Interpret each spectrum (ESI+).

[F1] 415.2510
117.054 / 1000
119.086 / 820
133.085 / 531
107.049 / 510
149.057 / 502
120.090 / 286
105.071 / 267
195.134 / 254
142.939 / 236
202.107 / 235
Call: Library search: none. No formula scored well. Low-mass fragments fit 117.054 C5H9O3+, 107.049 C7H7O+. tR 360 s. Energy setting: 31.

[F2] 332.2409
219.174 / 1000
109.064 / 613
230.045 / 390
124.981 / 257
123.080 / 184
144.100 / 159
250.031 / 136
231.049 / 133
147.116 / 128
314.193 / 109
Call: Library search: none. No formula scored well. Low-mass fragments fit 147.116 C11H15+, 123.080 C8H11O+, 109.064 C7H9O+. tR 345 s. Energy setting: 24.

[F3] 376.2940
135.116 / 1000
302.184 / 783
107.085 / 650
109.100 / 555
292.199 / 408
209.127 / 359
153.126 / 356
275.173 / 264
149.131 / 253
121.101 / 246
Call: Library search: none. No formula scored well. Low-mass fragments fit 149.131 C11H17+, 135.116 C10H15+, 121.101 C9H13+, 109.100 C8H13+, 107.085 C8H11+. tR 420 s. Energy setting: 28.

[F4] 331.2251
109.064 / 1000 "C7H9O+"
173.131 / 140 "C13H17+"
133.101 / 120 "C10H13+"
331.223 / 120 "precursor"
123.079 / 107 "C8H11O+"
121.063 / 102 "C8H9O+"
189.124 / 92
237.161 / 87 "C18H21+ (C3H10O3 lost)"
119.085 / 80 "C9H11+"
295.206 / 58
Call: [M+H]+ of C21H30O3; best candidate, uncertain: hydroxyprogesterone, CC(=O)C1(O)CCC2C3CCC4=CC(=O)CCC4(C)C3CCC21C. Class: Steroids and steroid derivatives. (p = 0.54). tR 351 s. Energy setting: 24.
Structure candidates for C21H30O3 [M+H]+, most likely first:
  hydroxyprogesterone, CC(=O)C1(O)CCC2C3CCC4=CC(=O)CCC4(C)C3CCC21C (54%)
  16alpha-hydroxyprogesterone, CC(=O)C1C(O)CC2C3CCC4=CC(=O)CCC4(C)C3CCC21C (11%)
  CC(=O)C1CCC2(O)C3CCC4=CC(=O)CCC4(C)C3CCC12C (5%)
  CC(=O)C1(O)CC(C)C2C3CCC4=CC(=O)CCC4C3CCC21C (5%)
  15beta-Hydroxyprogesterone, CC(=O)C1CC(O)C2C3CCC4=CC(=O)CCC4(C)C3CCC12C (3%)
  not listed (22%)

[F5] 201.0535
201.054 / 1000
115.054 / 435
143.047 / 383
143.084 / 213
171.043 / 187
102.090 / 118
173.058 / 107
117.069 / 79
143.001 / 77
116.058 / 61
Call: Tentative composition C12H9O3+. This spectrum alone may not be enough to confirm it. tR 395 s. Energy setting: 14.

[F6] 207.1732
207.173 / 1000 "precursor"
137.095 / 378 "C9H13O+ (C5H10 lost)"
189.163 / 205 "C14H21+ (H2O lost)"
191.143 / 178
149.130 / 60
192.146 / 56
151.111 / 55 "C10H15O+ (C4H8 lost)"
109.100 / 52 "C8H13+ (C6H10O lost)"
133.101 / 43 "C10H13+ (C4H10O lost)"
119.086 / 33 "C9H11+ (C5H12O lost)"
Call: [M+H]+ of C14H22O; best candidate, uncertain: Cashmeran, CC1C(C)(C)C2=C(C(=O)CCC2)C1(C)C. Class: Organooxygen compounds. (p = 0.52). tR 385 s. Energy setting: 14.
Structure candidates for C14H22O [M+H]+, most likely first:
  Cashmeran, CC1C(C)(C)C2=C(C(=O)CCC2)C1(C)C (52%)
  not listed (48%)

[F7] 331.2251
109.064 / 1000 "C7H9O+"
123.079 / 184 "C8H11O+"
331.224 / 180 "precursor"
253.195 / 149
271.201 / 124
145.100 / 92 "C11H13+"
173.130 / 78
163.111 / 76 "C11H15O+"
211.144 / 68
147.115 / 65 "C11H15+"
Call: [M+H]+ of C21H30O3; best candidate, uncertain: hydroxyprogesterone, CC(=O)C1(O)CCC2C3CCC4=CC(=O)CCC4(C)C3CCC21C. Class: Steroids and steroid derivatives. (p = 0.55). tR 381 s. Energy setting: 24.
Structure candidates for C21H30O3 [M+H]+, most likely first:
  hydroxyprogesterone, CC(=O)C1(O)CCC2C3CCC4=CC(=O)CCC4(C)C3CCC21C (55%)
  16alpha-hydroxyprogesterone, CC(=O)C1C(O)CC2C3CCC4=CC(=O)CCC4(C)C3CCC21C (11%)
  CC(=O)C1CCC2(O)C3CCC4=CC(=O)CCC4(C)C3CCC12C (5%)
  CC(=O)C1(O)CC(C)C2C3CCC4=CC(=O)CCC4C3CCC21C (5%)
  15beta-Hydroxyprogesterone, CC(=O)C1CC(O)C2C3CCC4=CC(=O)CCC4(C)C3CCC12C (3%)
  not listed (21%)

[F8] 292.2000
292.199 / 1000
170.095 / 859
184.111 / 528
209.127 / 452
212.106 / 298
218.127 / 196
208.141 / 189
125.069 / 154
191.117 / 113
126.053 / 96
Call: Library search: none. Tentative formulas, best first: C16H26N3O2+ (39% of fragment height). If right, neutral C16H25N3O2, [M+H]+. Assuming C16H26N3O2+: peaks explained: 218.127 C12H16N3O+, 209.127 C11H17N2O2+, 191.117 C11H15N2O+, 184.111 C13H14N+, 126.053 C6H8NO2+, 125.069 C6H9N2O+. tR 363 s. Energy setting: 21.

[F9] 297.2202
297.219 / 1000 "precursor"
119.085 / 413 "C9H11+"
157.101 / 348
159.115 / 346 "C12H15+"
107.084 / 345 "C8H11+"
147.116 / 311 "C11H15+"
121.101 / 273 "C9H13+"
109.100 / 265 "C8H13+"
171.117 / 254 "C13H15+"
135.116 / 249 "C10H15+"
Call: Tentative composition C21H29O+. (p = 0.84). tR 429 s. Energy setting: 21.

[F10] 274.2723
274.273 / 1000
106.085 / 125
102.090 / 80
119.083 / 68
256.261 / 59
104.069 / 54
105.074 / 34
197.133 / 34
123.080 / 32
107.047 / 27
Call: Tentative composition C16H36NO2+. tR 417 s. Energy setting: 19.

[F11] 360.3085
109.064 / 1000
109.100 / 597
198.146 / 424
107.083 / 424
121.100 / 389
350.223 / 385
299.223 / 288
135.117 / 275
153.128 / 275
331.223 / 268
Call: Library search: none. No formula scored well. Low-mass fragments fit 109.100 C8H13+, 109.064 C7H9O+. tR 414 s. Energy setting: 26.

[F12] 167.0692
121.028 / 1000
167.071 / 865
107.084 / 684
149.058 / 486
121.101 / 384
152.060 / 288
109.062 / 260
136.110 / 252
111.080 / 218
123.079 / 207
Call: The ion is C9H11O3+. tR 363 s. Energy setting: 10.9.

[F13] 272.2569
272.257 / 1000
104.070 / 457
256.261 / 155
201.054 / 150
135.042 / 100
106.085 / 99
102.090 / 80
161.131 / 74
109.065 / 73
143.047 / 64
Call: Tentative composition C16H34NO2+. This spectrum alone may not be enough to confirm it. tR 418 s. Energy setting: 19.

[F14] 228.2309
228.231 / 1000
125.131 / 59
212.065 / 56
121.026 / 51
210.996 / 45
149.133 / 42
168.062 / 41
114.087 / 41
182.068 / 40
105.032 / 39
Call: Tentative composition C14H30NO+. tR 378 s. Energy setting: 16.

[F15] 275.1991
109.064 / 1000 "C7H9O+"
275.198 / 824 "precursor"
239.176 / 335
145.100 / 311 "C11H13+"
121.100 / 308 "C9H13+"
257.190 / 275
149.130 / 198
119.085 / 179 "C9H11+"
187.148 / 169
135.117 / 168 "C10H15+"
Call: Likely Nandrolone, CC12CCC3C4CCC(=O)C=C4CCC3C1CCC2O (C18H26O2, [M+H]+). (p = 0.79). tR 353 s. Energy setting: 20.
Structure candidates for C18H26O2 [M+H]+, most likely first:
  Nandrolone, CC12CCC3C4CCC(=O)C=C4CCC3C1CCC2O (79%)
  CC12CCCC1C1CCC3=CC(=O)CCC3C1CC2O (3%)
  not listed (18%)

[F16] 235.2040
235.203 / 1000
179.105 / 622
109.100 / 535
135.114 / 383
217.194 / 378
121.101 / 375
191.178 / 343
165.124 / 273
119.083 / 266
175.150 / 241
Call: The ion is C16H27O+. The spectrum may be mixed. tR 459 s. Energy setting: 16.

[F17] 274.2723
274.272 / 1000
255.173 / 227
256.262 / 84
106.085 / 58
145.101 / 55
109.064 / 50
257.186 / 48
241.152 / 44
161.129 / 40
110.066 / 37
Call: Tentative composition C16H36NO2+. tR 450 s. Energy setting: 19.

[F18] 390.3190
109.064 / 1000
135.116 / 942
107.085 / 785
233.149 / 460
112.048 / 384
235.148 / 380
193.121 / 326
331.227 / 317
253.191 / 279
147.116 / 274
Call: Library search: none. Tentative formulas, best first: C21H44NO5+ (38% of fragment height). Low-mass fragments fit 147.116 C11H15+, 135.116 C10H15+, 109.064 C7H9O+, 107.085 C8H11+. tR 430 s. Energy setting: 29.

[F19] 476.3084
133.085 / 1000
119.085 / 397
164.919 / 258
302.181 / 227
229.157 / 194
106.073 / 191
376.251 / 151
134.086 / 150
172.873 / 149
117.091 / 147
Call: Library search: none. No formula scored well. Low-mass fragments fit 133.085 C6H13O3+, 119.085 C9H11+. Possible markers: 133.085 (polyethylene glycol unit). tR 379 s. Energy setting: 36.

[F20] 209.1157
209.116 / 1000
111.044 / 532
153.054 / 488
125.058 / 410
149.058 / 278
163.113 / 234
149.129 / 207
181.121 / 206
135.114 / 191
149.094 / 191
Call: The ion is C12H17O3+. tR 343 s. Energy setting: 14.

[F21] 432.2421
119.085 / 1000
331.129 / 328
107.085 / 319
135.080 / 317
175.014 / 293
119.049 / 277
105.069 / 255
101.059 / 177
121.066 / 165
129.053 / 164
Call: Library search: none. No formula scored well. Low-mass fragments fit 135.080 C9H11O+, 119.085 C9H11+, 107.085 C8H11+, 105.069 C8H9+, 101.059 C5H9O2+. tR 400 s. Energy setting: 32.

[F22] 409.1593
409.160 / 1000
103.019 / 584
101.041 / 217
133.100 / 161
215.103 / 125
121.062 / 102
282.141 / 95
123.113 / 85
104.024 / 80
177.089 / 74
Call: The ion is C22H26NaO6+. Another ion of the same compound would help confirm this. tR 339 s. Energy setting: 30.

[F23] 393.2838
376.257 / 1000 "C21H34N3O3+ (NH3 lost)"
302.185 / 234 "C19H26O3+•"
377.261 / 194
292.200 / 123 "C16H26N3O2+"
293.184 / 101 "C16H25N2O3+"
209.126 / 54 "C11H17N2O2+"
275.172 / 44
294.186 / 44
358.246 / 41 "C21H32N3O2+ (H2O + NH3 lost)"
303.188 / 36
Call: [M+NH4]+ of C21H33N3O3; best candidate, uncertain: CC(C)(C)C(=O)Nc1cc(NC(=O)C(C)(C)C)cc(NC(=O)C(C)(C)C)c1. Class: Benzene and substituted derivatives. (p = 0.67). tR 351 s. Energy setting: 29.
Structure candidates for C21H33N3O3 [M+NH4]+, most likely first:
  CC(C)(C)C(=O)Nc1cc(NC(=O)C(C)(C)C)cc(NC(=O)C(C)(C)C)c1 (67%)
  N-[3,5-bis(2-methylbutanoylamino)phenyl]-2-methylbutanamide, CCC(C)C(=O)Nc1cc(NC(=O)C(C)CC)cc(NC(=O)C(C)CC)c1 (5%)
  not listed (28%)

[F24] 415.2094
119.085 / 1000 "C9H11+"
413.284 / 189
120.088 / 109
135.116 / 43 "C10H15+"
107.083 / 42
121.099 / 42
109.101 / 40
117.069 / 38
157.101 / 38
175.014 / 37
Call: Ion C24H31O6+, likely [M+H]+ of C24H30O6; structure open. (p = 0.75). tR 441 s. Energy setting: 31.

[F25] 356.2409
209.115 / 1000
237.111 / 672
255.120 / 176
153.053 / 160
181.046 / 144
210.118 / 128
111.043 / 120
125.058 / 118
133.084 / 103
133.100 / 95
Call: Tentative composition C19H34NO5+. This spectrum alone may not be enough to confirm it. Some main peaks are unassigned, so the spectrum may be mixed. tR 335 s. Energy setting: 26.

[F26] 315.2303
109.064 / 1000 "C7H9O+"
315.231 / 158 "precursor"
123.080 / 89 "C8H11O+"
110.067 / 75
297.219 / 63 "C21H29O+ (H2O lost)"
145.099 / 42 "C11H13+"
147.116 / 39
215.179 / 33
159.114 / 32
273.217 / 32
Call: [M+H]+ of C21H30O2; best candidate, uncertain: progesterone, CC(=O)C1CCC2C3CCC4=CC(=O)CCC4(C)C3CCC12C. Class: Steroids and steroid derivatives. (p = 0.58). tR 432 s. Energy setting: 23.
Structure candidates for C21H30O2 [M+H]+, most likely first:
  progesterone, CC(=O)C1CCC2C3CCC4=CC(=O)CCC4(C)C3CCC12C (58%)
  C=C1CCC(O)CC1=CC=C1CCCC2(C)C(C(C)=O)CCC12 (8%)
  CC(=O)C1CCC2C1CCC1(C)C2CCC2=CC(=O)CCC21C (7%)
  CC(C)C12CCC3C(CCC4=CC(=O)CCC43C)C1CCC2=O (4%)
  not listed (23%)

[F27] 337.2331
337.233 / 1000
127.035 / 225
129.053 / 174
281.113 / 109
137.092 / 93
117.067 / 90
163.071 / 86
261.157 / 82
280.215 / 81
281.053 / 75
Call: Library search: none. No formula scored well. tR 396 s. Energy setting: 25.

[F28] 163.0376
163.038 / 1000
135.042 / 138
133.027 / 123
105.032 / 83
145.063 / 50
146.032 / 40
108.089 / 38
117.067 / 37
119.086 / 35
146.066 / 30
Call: Tentative composition C9H7O3+. tR 442 s. Energy setting: 11.

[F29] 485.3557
102.091 / 1000 "C5H12NO+"
184.167 / 158
128.106 / 108 "C7H14NO+"
202.106 / 98 "C9H16NO4+"
302.191 / 61
363.128 / 61
162.072 / 54
385.265 / 53
324.211 / 48
179.064 / 47 "C5H11N2O5+"
Call: Tentative composition C26H49N2O6+. (p = 0.84). tR 360 s. Energy setting: 36.

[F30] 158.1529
158.153 / 1000 "precursor"
102.091 / 523 "C5H12NO+ (C4H8 lost)"
112.038 / 76
115.054 / 57
119.029 / 48
100.932 / 42
119.082 / 34
114.036 / 33
117.069 / 32
102.014 / 27
Call: Tentative composition C9H20NO+. This spectrum alone may not be enough to confirm it. (p = 0.79). tR 409 s. Energy setting: 10.

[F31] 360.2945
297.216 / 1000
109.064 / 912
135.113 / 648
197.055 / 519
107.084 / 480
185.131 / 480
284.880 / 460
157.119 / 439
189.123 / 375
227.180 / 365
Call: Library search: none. No formula scored well. Low-mass fragments fit 109.064 C7H9O+. tR 421 s. Energy setting: 26.

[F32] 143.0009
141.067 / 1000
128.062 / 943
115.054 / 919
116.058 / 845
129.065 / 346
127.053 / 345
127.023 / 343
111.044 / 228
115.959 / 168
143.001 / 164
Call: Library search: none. No formula scored well. tR 450 s. Energy setting: 9.

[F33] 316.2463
316.246 / 1000 "precursor"
102.091 / 848 "C5H12NO+"
144.101 / 467 "C7H14NO2+"
257.173 / 374 "C14H25O4+ (C3H9N lost)"
123.079 / 310 "C8H11O+"
155.142 / 278 "C10H19O+"
175.145 / 195
123.116 / 190 "C9H15+"
121.101 / 156 "C9H13+"
108.087 / 150
Call: Tentative composition C17H34NO4+. (p = 0.87). tR 359 s. Energy setting: 23.

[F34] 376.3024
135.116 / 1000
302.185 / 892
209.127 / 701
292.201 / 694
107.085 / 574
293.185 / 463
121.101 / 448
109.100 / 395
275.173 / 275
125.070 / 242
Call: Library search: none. No formula scored well. Low-mass fragments fit 135.116 C10H15+, 125.070 C6H9N2O+, 121.101 C9H13+, 109.100 C8H13+, 107.085 C8H11+. The spectrum may be mixed. tR 410 s. Energy setting: 28.

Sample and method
Species: Homo sapiens
Instrument: Agilent 6550 QTOF
Clinical group: unexplained infertility
Material: follicular fluid
Method: RPLC positive mode
Sample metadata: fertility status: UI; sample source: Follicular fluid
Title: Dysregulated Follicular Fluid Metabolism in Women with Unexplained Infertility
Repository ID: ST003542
